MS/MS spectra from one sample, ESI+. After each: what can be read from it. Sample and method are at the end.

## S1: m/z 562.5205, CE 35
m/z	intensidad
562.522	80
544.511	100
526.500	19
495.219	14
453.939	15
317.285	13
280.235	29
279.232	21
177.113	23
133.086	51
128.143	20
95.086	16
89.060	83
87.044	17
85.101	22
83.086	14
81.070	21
Tentative composition C36H68NO3+. Confidence 0.59. The spectrum may be mixed. Observed at 312 s.
Assigned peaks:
  81.070 C6H9+
  83.086 C6H11+
  85.101 C6H13+
  87.044 C4H7O2+
  95.086 C7H11+
  128.143 C8H18N+
  279.232 C18H31O2+
  317.285 C22H37O+
  526.500 C36H64NO+ loss of 2 H2O
  544.511 C36H66NO2+ loss of H2O
  562.522 C36H68NO3+ (precursor)

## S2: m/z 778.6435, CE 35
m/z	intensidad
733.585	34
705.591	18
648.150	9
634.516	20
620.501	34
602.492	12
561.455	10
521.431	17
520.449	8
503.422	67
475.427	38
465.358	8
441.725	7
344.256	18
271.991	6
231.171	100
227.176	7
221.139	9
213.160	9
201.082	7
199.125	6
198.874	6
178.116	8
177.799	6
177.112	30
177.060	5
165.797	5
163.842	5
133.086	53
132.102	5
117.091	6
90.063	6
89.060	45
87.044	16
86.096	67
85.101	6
Mass differences fit C2H7N to 733.585. Fragments with one fitting formula: 132.102 C6H14NO2+, 117.091 C6H13O2+, 89.060 C4H9O2+, 87.044 C4H7O2+, 86.096 C5H12N+, 85.101 C6H13+. The spectrum may be mixed. Observed at 315 s.

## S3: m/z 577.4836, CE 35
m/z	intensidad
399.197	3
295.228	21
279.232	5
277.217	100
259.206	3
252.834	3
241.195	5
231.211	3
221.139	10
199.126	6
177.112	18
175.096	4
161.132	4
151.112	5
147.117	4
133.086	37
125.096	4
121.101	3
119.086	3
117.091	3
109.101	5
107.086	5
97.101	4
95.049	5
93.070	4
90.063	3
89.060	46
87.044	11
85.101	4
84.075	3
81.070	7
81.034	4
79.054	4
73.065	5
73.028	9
Tentative composition C36H65O5+. Confidence 0.69. The spectrum may be mixed. Observed at 312 s.
Assigned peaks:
  73.028 C3H5O2+
  73.065 C4H9O+
  81.070 C6H9+
  85.101 C6H13+
  87.044 C4H7O2+
  95.049 C6H7O+
  107.086 C8H11+
  109.101 C8H13+
  147.117 C11H15+
  151.112 C10H15O+
  161.132 C12H17+
  175.096 C8H15O4+
  241.195 C18H25+
  277.217 C18H29O2+
  279.232 C18H31O2+
  295.228 C18H31O3+

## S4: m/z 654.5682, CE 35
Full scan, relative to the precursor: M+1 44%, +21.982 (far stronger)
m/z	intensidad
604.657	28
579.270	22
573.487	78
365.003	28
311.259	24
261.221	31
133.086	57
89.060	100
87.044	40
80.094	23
Tentative composition C39H76NO6+. Confidence 0.72. Observed at 317 s.
Assigned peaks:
  87.044 C4H7O2+
  261.221 C18H29O+
  311.259 C19H35O3+
  573.487 C37H65O4+ loss of C2H11NO2

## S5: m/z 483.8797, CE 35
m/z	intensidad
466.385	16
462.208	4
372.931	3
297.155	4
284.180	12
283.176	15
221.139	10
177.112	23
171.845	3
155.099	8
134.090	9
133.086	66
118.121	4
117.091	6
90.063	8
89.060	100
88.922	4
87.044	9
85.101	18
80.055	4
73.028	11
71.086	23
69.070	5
Fragments with one fitting formula: 117.091 C6H13O2+, 89.060 C4H9O2+, 87.044 C4H7O2+, 85.101 C6H13+, 73.028 C3H5O2+, 71.086 C5H11+. The spectrum may be mixed. Observed at 313 s.

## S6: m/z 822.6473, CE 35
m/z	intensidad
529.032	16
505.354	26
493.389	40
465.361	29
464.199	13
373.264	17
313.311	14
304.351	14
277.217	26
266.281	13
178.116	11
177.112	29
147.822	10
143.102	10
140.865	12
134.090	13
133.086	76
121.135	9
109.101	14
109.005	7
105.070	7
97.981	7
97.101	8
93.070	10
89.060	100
Fragments with one fitting formula: 109.101 C8H13+, 105.070 C8H9+, 97.101 C7H13+, 93.070 C7H9+, 89.060 C4H9O2+. The spectrum may be mixed. Observed at 313 s.

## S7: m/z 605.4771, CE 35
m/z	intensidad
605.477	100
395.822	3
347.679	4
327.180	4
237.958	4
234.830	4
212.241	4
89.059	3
Tentative composition C37H65O6+. A better scan would help confirm this. The spectrum may be mixed. Observed at 315 s.

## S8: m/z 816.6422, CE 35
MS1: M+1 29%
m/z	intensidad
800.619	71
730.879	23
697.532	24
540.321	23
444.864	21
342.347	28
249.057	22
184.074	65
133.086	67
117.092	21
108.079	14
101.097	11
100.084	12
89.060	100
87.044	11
Fragments with one fitting formula: 117.092 C6H13O2+, 89.060 C4H9O2+, 87.044 C4H7O2+. Observed at 312 s.

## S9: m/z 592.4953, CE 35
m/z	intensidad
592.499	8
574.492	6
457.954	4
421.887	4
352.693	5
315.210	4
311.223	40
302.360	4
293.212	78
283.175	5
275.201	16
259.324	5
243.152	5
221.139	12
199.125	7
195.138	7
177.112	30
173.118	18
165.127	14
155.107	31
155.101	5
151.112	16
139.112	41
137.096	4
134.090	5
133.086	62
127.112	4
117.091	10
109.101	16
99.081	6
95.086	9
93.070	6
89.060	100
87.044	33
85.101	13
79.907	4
Tentative composition C36H66NO5+. A better scan would help confirm this. Confidence 0.80. The spectrum may be mixed. Observed at 313 s.
Assigned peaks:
  85.101 C6H13+
  87.044 C4H7O2+
  93.070 C7H9+
  95.086 C7H11+
  99.081 C6H11O+
  109.101 C8H13+
  117.091 C6H13O2+
  127.112 C8H15O+
  137.096 C9H13O+
  139.112 C9H15O+
  151.112 C10H15O+
  155.107 C9H15O2+
  165.127 C11H17O+
  173.118 C9H17O3+
  195.138 C12H19O2+
  275.201 C18H27O2+
  293.212 C18H29O3+
  311.223 C18H31O4+
  315.210 C24H27+
  592.499 C36H66NO5+ (precursor)

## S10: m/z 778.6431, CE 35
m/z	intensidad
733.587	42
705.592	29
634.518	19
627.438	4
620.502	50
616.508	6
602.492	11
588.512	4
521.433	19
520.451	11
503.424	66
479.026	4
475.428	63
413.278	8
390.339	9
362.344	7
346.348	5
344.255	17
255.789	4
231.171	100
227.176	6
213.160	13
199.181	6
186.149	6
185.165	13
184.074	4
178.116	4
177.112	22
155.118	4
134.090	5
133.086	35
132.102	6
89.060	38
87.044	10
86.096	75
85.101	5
Fragments with one fitting formula: 132.102 C6H14NO2+, 89.060 C4H9O2+, 87.044 C4H7O2+, 86.096 C5H12N+, 85.101 C6H13+. The spectrum may be mixed. Observed at 312 s.

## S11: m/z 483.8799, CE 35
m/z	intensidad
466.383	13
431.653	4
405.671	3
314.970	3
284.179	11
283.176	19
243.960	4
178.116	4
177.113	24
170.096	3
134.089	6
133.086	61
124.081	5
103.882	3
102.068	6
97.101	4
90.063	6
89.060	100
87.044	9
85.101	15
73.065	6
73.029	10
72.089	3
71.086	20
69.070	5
Fragments with one fitting formula: 89.060 C4H9O2+, 87.044 C4H7O2+, 85.101 C6H13+, 73.065 C4H9O+, 73.029 C3H5O2+, 71.086 C5H11+, 69.070 C5H9+. The spectrum may be mixed. Observed at 317 s.

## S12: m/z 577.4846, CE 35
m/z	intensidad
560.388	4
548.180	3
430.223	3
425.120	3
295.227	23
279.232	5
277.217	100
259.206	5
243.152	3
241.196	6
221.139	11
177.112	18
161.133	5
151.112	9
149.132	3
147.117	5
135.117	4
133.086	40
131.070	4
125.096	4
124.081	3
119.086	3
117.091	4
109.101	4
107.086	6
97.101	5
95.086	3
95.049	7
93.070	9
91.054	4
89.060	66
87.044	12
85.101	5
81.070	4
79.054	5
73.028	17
Tentative composition C36H65O5+. This ion alone may not settle the call. Confidence 0.63. The spectrum may be mixed. Observed at 316 s.
Assigned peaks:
  73.028 C3H5O2+
  79.054 C6H7+
  85.101 C6H13+
  87.044 C4H7O2+
  93.070 C7H9+
  95.049 C6H7O+
  97.101 C7H13+
  107.086 C8H11+
  109.101 C8H13+
  117.091 C6H13O2+
  131.070 C6H11O3+
  147.117 C11H15+
  151.112 C10H15O+
  161.133 C12H17+
  241.196 C18H25+
  259.206 C18H27O+
  277.217 C18H29O2+
  279.232 C18H31O2+
  295.227 C18H31O3+

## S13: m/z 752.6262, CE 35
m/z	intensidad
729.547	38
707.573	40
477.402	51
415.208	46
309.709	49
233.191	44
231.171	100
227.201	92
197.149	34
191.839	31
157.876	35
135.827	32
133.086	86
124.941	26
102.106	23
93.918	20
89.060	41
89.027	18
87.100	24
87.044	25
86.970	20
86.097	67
Fragments with one fitting formula: 89.060 C4H9O2+, 87.044 C4H7O2+, 86.097 C5H12N+. Observed at 316 s.

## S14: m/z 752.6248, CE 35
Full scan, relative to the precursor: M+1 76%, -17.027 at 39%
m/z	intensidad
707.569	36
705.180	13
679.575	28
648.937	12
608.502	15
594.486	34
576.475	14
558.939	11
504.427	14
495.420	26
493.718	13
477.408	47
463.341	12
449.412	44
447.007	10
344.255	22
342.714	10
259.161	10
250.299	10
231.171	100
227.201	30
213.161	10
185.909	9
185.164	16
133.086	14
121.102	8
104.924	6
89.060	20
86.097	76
Fragments with one fitting formula: 121.102 C9H13+, 89.060 C4H9O2+, 86.097 C5H12N+. Observed at 313 s.

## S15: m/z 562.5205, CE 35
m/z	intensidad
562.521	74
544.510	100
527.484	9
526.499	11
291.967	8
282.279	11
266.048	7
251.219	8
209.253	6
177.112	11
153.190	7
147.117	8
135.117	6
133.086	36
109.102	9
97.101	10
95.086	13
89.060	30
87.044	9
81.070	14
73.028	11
Tentative composition C36H68NO3+. Confidence 0.59. The spectrum may be mixed. Observed at 318 s.
Assigned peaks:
  73.028 C3H5O2+
  81.070 C6H9+
  87.044 C4H7O2+
  95.086 C7H11+
  97.101 C7H13+
  109.102 C8H13+
  135.117 C10H15+
  147.117 C11H15+
  282.279 C18H36NO+
  526.499 C36H64NO+ loss of 2 H2O
  527.484 C36H63O2+ loss of H2O + NH3
  544.510 C36H66NO2+ loss of H2O
  562.521 C36H68NO3+ (precursor)

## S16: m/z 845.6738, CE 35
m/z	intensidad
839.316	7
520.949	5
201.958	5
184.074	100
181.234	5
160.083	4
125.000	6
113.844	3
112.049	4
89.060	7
Likely formula C47H90NO8P ([M+NH4]+, ion C47H94N2O8P+). A better scan would help confirm this. Confidence 0.74. The spectrum may be mixed. Observed at 313 s.
Assigned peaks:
  125.000 C2H6O4P+
  184.074 C5H15NO4P+

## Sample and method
Acquired on: Obitrap ID-X Tribrid
Study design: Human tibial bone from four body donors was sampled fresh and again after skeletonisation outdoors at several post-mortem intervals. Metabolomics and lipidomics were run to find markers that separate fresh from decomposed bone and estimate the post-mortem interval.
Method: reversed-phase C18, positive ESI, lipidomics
Run type: pooled QC
Sample metadata: material: Bone
Title: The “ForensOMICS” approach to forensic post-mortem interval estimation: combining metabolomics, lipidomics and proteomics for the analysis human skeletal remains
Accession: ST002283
